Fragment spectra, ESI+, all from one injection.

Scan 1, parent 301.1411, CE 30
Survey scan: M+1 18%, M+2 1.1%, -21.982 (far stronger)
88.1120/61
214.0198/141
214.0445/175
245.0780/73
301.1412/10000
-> The ion is C16H22NaO4+. This ion alone may not settle the call. tR 757 s.

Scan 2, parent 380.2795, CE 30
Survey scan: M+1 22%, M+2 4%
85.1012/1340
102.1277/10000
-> Tentative composition C22H38NO4+. tR 757 s.
Annotated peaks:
  m/z 85.1012 C6H13+
  m/z 102.1277 C6H16N+

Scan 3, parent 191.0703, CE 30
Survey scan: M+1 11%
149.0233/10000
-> The ion is C11H11O3+. tR 758 s.
Structure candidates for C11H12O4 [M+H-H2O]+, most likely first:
  2-propoxycarbonylbenzoic acid, CCCOC(=O)c1ccccc1C(=O)O 0.40
  other 0.60
Annotated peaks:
  m/z 149.0233 C8H5O3+ (C3H6 lost)

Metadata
Organism: Homo sapiens
Acquired on: Thermo Q Exactive HF hybrid Orbitrap
Study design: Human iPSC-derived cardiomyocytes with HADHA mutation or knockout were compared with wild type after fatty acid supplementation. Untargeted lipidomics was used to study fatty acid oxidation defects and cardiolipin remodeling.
Mass range: lowmz
Material: iPSC-derived cardiomyocytes
Treatment: fatty acid supplementation
Genotype: HADHA mutant
Method: reversed phase C18, positive mode
Time: 12 days
Data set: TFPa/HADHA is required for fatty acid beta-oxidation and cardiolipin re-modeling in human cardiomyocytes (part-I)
